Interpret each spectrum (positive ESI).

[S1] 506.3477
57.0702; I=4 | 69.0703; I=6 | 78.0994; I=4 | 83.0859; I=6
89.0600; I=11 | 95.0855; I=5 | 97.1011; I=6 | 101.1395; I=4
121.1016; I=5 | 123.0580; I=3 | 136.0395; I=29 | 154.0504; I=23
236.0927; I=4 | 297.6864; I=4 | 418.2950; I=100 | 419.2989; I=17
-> Main product ions: 418.2950 C25H40NO4+, 136.0395 C7H6NO2+. Ion formula probably C29H48NO6+. Confidence 0.63. Retention time: 8.2 min.

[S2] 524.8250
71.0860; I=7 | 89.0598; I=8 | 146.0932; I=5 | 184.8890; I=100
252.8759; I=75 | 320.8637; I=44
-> By mass alone: 89.0598 C4H9O2+, 71.0860 C5H11+. Retention time: 8.2 min.

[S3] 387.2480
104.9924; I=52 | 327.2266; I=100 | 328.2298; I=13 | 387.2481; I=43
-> Neutral losses: C2H4O2 to 327.2266. Tentative formulas, best first: C19H35N2O6+ (score 0.38, explains 85%). Retention time: 7.7 min.

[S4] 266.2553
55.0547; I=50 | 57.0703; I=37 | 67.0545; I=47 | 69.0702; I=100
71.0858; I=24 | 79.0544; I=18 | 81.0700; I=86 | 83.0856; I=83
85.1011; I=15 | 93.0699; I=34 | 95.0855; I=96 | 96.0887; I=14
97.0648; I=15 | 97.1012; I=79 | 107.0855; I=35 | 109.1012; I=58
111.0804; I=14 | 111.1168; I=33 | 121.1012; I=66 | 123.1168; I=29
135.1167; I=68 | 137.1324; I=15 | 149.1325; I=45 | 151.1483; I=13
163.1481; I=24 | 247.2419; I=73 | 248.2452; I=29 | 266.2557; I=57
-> Likely the lipid FA 18:1 (C18H34O2, [M+H-H2O]+). The selected precursor is its M+1 isotope peak. Confidence 0.71. Retention time: 6.9 min.

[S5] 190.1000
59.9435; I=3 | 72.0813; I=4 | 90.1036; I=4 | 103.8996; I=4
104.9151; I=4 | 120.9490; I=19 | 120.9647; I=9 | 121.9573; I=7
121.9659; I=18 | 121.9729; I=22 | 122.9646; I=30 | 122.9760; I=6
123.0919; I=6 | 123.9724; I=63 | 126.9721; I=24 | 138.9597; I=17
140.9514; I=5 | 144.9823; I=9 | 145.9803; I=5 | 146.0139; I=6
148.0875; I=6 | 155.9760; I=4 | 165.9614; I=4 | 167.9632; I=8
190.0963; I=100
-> By mass alone: 72.0813 C4H10N+. Retention time: 11.9 min.

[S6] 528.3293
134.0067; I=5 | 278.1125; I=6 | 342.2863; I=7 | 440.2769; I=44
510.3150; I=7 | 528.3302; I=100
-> Main product ions: 440.2769 C25H39NNaO4+, 134.0067 CH5NNaO5+. Ion formula probably C29H47NNaO6+. Confidence 0.82. Retention time: 8.2 min.

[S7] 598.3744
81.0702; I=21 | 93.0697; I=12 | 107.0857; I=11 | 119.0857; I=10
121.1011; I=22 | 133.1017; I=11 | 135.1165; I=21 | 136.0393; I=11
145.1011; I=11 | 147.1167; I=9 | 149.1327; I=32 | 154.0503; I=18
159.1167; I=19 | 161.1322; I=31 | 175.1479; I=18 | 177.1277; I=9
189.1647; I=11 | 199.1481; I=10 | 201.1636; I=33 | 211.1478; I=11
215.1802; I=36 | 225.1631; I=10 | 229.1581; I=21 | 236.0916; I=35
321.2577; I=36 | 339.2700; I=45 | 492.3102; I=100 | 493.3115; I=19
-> By mass alone: 161.1322 C12H17+, 149.1327 C11H17+, 121.1011 C9H13+. Retention time: 7.2 min.

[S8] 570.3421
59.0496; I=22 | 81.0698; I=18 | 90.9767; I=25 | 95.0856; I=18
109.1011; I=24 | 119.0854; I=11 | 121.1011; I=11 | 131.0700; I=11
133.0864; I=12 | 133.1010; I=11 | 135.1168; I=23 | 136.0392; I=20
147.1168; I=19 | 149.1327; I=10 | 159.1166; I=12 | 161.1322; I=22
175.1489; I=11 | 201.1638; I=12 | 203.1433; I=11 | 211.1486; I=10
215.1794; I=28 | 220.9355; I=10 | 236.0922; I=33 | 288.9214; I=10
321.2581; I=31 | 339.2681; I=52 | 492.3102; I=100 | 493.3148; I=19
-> Assigned ions: 492.3102 C31H42NO4+, 339.2681 C24H35O+, 236.0922 C12H14NO4+. Ion C33H48NO7+, likely [M+H]+ of C33H47NO7; structure open. Class: Steroids and steroid derivatives. Confidence 0.77. Retention time: 6.6 min.

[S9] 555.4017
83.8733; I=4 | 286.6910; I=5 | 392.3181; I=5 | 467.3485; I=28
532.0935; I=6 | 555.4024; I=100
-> Ion formula probably C33H56NaO5+. This ion alone may not settle the call. Confidence 0.73. Retention time: 8.3 min.

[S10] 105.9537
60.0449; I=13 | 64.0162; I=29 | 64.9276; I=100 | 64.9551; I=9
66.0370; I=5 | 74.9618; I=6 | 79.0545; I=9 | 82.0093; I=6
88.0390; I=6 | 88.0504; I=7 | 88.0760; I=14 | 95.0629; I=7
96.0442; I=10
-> No confident match or formula. Retention time: 7.3 min.

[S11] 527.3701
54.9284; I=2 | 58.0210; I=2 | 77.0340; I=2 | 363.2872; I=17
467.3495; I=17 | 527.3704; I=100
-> Neutral losses: C2H4O2 to 467.3495. Peaks explained: 467.3495 C29H48NaO3+, 363.2872 C21H40NaO3+. Ion formula probably C31H52NaO5+. Confidence 0.68. Retention time: 7.7 min.

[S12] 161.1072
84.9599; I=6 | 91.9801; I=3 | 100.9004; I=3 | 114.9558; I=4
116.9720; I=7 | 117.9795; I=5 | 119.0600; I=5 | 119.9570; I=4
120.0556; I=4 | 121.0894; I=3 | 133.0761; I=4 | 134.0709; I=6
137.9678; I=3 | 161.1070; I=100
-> Neutral losses: C2H4 to 133.0761, C3H6 to 119.0600. Ion formula probably C10H13N2+. The call may need more than this one scan. Retention time: 6.7 min.

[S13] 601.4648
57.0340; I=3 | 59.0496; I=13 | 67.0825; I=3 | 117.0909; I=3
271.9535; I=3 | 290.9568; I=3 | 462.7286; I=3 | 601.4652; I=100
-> Tentatively CCCCCCCCCCCCCOCC(C)OCC(C)OCC(C)OCC(C)OCC(C)OCCOCCO or a related isomer (C32H66O8, [M+Na]+). Class: Organooxygen compounds. This ion alone may not settle the call. Confidence 0.51. Retention time: 8.7 min.

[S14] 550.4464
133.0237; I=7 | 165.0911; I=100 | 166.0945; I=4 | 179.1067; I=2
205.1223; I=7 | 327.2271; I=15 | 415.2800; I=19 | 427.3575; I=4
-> Ion formula probably C33H60NO5+. Confidence 0.74. Retention time: 8.3 min.
Ranked candidates for C33H56O5 [M+NH4]+: 0.13 Cc1c(C)c2c(c(C)c1OCC(=O)OCCO)CCC(C)(CCCC(C)CCCC(C)CCCC(C)C)O2; 0.05 CCC(OC1Cc2c(C)c(O)c(C)c(C)c2OC1(C)CCCC(C)CCCC(C)CCCC(C)C)C(=O)O; 0.82 something else

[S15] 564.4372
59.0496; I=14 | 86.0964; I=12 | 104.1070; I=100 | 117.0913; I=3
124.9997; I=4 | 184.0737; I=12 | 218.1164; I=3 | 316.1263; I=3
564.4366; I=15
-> Main product ions: 184.0737 C5H15NO4P+, 104.1070 C5H14NO+, 86.0964 C5H12N+, 59.0496 C3H7O+. Ion C30H63NO6P+, likely [M+H]+ of C30H62NO6P; structure open. Class: Glycerophospholipids. Confidence 0.93. Retention time: 8.1 min.

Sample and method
Species: Homo sapiens
Mass spectrometer: Q Exactive
Preparation in this study: Stool (about 30 mg) extracted; C18 reversed-phase LC-MS/MS, positive mode, Q Exactive; 5 µL injection.
This injection: method: C18 reversed-phase, positive mode, Q Exactive; material: feces; clinical group: inflammatory bowel disease
Study: SEED - Hyperbaric
MassIVE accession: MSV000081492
